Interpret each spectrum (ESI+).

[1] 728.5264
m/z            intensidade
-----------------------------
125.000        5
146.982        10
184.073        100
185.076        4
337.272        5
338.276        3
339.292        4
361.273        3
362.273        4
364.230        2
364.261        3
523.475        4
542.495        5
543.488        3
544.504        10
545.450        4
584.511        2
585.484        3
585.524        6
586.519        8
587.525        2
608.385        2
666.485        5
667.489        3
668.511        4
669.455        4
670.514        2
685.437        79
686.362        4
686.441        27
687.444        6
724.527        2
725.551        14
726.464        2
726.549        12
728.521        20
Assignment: Best ion formula, uncertain: C38H76NNaO8P+. A better scan would help confirm this. RT 625 s.

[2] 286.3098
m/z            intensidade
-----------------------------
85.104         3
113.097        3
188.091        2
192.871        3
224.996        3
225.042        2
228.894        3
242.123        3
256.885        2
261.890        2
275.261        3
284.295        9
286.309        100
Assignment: Best ion formula, uncertain: C18H40NO+. A better scan would help confirm this. RT 634 s.

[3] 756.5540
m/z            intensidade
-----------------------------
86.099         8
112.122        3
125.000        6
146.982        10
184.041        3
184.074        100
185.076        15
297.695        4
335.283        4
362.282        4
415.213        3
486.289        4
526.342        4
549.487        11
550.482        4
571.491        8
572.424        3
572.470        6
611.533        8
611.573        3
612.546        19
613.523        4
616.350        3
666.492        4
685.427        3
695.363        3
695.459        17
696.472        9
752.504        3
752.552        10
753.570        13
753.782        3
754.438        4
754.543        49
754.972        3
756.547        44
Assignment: Probably PC 34:3, C42H78NO8P, as [M+H]+. Estimated probability 0.75. RT 626 s.
Peak assignments: 756.547: C42H79NO8P+ precursor; 613.523: C40H69O4+ (loss of C2H10NO4P); 612.546: C37H75NO3P+ (loss of C5H4O5); 572.470: C36H62NO4+ (loss of C6H17O4P); 550.482: C34H64NO4+; 549.487: C35H65O4+; 125.000: C2H6O4P+

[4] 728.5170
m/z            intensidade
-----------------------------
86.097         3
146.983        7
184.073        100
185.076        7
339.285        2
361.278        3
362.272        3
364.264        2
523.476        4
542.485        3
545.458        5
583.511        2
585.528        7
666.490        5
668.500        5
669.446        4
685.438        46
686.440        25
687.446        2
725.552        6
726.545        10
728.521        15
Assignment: Best ion formula, uncertain: C38H76NNaO8P+. Class: Glycerophospholipids. Estimated probability 0.78. RT 629 s.
Peak assignments: 728.521: C38H76NNaO8P+ precursor; 669.446: C35H67NaO8P+ (loss of C3H9N)

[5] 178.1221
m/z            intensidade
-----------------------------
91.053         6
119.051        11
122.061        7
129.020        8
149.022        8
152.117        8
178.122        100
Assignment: Best ion formula, uncertain: C11H16NO+. RT 620 s.

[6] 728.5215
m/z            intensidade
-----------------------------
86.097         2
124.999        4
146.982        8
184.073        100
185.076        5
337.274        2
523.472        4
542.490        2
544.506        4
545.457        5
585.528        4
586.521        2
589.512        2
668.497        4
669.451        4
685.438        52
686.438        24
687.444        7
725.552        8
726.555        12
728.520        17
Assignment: Best ion formula, uncertain: C38H76NNaO8P+. Class: Glycerophospholipids. Estimated probability 0.78. RT 630 s.
Peak assignments: 728.520: C38H76NNaO8P+ precursor; 669.451: C35H67NaO8P+ (loss of C3H9N); 668.497: C36H72NNaO6P+ (loss of C2H4O2); 146.982: C2H5NaO4P+

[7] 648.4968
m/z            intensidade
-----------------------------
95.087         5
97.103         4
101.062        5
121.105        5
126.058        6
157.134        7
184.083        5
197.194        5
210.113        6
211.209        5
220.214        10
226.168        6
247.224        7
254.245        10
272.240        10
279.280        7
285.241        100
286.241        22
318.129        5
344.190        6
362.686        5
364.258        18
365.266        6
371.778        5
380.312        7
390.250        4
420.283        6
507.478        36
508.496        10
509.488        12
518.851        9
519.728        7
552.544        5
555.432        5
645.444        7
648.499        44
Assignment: Likely formula C35H70NO7P ([M+H]+, ion C35H71NO7P+). Class: Glycerophospholipids. Estimated probability 0.74. RT 617 s.
Peak assignments: 648.499: C35H71NO7P+ precursor; 555.432: C29H64O7P+ (loss of C6H7N); 507.478: C33H63O3+ (loss of C2H8NO4P); 420.283: C21H43NO5P+; 380.312: C23H42NO3+; 364.258: C18H39NO4P+; 285.241: C17H33O3+; 254.245: C16H32NO+; 247.224: C14H31O3+; 210.113: C11H16NO3+; 97.103: C7H13+; 95.087: C7H11+

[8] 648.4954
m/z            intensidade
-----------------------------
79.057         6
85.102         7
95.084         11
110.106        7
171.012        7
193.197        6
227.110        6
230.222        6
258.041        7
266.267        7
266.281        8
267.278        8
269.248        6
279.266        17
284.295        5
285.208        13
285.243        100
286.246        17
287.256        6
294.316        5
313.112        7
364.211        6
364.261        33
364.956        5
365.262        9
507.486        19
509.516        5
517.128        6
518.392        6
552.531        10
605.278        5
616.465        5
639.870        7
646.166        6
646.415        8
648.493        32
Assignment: Likely formula C35H70NO7P ([M+H]+, ion C35H71NO7P+). Class: Glycerophospholipids. Estimated probability 0.74. RT 621 s.
Peak assignments: 648.493: C35H71NO7P+ precursor; 616.465: C34H67NO6P+ (loss of CH4O); 552.531: C35H70NO3+ (loss of HO4P); 518.392: C28H57NO5P+ (loss of C7H14O2); 364.261: C18H39NO4P+; 294.316: C20H40N+; 287.256: C17H35O3+; 285.243: C17H33O3+; 284.295: C18H38NO+; 279.266: C19H35O+; 269.248: C17H33O2+; 266.281: C18H36N+; 193.197: C14H25+; 95.084: C7H11+; 85.102: C6H13+

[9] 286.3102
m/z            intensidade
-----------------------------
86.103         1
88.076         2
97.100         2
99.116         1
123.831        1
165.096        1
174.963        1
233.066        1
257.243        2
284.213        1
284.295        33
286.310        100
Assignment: Best ion formula, uncertain: C18H40NO+. RT 623 s.

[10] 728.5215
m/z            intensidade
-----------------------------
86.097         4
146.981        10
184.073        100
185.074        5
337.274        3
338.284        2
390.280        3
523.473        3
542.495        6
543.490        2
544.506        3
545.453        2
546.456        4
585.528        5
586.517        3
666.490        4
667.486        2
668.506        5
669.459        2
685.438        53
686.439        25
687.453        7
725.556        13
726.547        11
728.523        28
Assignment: Best ion formula, uncertain: C38H76NNaO8P+. A better scan would help confirm this. RT 628 s.

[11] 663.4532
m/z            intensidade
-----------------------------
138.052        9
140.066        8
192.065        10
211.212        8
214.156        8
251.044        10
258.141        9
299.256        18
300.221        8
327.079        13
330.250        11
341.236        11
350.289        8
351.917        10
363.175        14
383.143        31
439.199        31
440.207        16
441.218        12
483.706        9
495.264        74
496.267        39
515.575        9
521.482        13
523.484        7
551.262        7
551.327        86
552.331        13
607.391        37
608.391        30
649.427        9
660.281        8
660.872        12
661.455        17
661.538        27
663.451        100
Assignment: Tentatively Tris(2,4-di-tert-butylphenyl)phosphate, CC(C)(C)c1ccc(OP(=O)(Oc2ccc(C(C)(C)C)cc2C(C)(C)C)Oc2ccc(C(C)(C)C)cc2C(C)(C)C)c(C(C)(C)C)c1 or a related isomer (C42H63O4P, [M+H]+). Estimated probability 0.53. RT 629 s.
Possible structures for C42H63O4P [M+H]+ (probability): 21% Tris(2,4-di-tert-butylphenyl)phosphate, CC(C)(C)c1ccc(OP(=O)(Oc2ccc(C(C)(C)C)cc2C(C)(C)C)Oc2ccc(C(C)(C)C)cc2C(C)(C)C)c(C(C)(C)C)c1; 79% other
Peak assignments: 663.451: C42H64O4P+ precursor; 607.391: C38H56O4P+ (loss of C4H8); 551.327: C34H48O4P+ (loss of C8H16); 495.264: C30H40O4P+ (loss of C12H24); 441.218: C26H34O4P+; 439.199: C26H32O4P+; 383.143: C22H24O4P+

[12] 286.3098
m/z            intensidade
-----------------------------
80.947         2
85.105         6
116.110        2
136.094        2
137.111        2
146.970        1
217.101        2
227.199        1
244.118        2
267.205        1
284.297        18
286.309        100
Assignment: Best ion formula, uncertain: C18H40NO+. A better scan would help confirm this. RT 626 s.

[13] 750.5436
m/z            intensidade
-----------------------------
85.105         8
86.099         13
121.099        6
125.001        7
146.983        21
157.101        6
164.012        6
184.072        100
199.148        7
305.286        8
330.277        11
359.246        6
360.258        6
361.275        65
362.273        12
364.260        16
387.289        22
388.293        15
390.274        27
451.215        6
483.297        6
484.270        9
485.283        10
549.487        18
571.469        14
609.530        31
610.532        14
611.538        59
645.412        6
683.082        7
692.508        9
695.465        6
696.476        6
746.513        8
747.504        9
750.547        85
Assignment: Best ion formula, uncertain: C43H77NO7P+. Class: Glycerophospholipids. Estimated probability 0.80. RT 630 s.
Peak assignments: 750.547: C43H77NO7P+ precursor; 692.508: C40H71NO6P+ (loss of C3H6O); 611.538: C41H71O3+ (loss of C2H6NO4P); 549.487: C35H65O4+; 390.274: C20H41NO4P+; 388.293: C21H43NO3P+; 387.289: C25H39O3+; 361.275: C23H37O3+; 330.277: C22H36NO+; 305.286: C21H37O+; 199.148: C15H19+; 184.072: C5H15NO4P+; 157.101: C12H13+; 146.983: C4H4O4P+; 125.001: C2H6O4P+

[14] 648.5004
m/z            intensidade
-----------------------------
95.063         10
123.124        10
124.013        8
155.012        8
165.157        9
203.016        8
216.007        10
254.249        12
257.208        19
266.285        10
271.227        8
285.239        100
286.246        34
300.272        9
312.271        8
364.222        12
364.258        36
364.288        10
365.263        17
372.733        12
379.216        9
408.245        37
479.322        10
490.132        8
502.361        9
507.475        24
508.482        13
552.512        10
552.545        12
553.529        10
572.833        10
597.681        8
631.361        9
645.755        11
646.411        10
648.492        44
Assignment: Best ion formula, uncertain: C35H71NO7P+. A better scan would help confirm this. RT 627 s.

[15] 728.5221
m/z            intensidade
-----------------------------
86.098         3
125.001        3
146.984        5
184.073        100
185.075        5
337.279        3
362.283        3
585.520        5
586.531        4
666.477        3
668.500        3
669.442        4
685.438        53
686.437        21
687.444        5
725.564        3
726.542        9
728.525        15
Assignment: Likely formula C40H74NO8P ([M+H]+, ion C40H75NO8P+). Class: Glycerophospholipids. A better scan would help confirm this. Estimated probability 0.86. RT 634 s.
Peak assignments: 728.525: C40H75NO8P+ precursor; 669.442: C37H66O8P+ (loss of C3H9N); 184.073: C5H15NO4P+; 146.984: C4H4O4P+

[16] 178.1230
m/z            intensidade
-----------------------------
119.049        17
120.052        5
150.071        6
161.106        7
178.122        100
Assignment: The ion is C11H16NO+. RT 619 s.

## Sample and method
Instrument: maXis
Run type: blank
Study: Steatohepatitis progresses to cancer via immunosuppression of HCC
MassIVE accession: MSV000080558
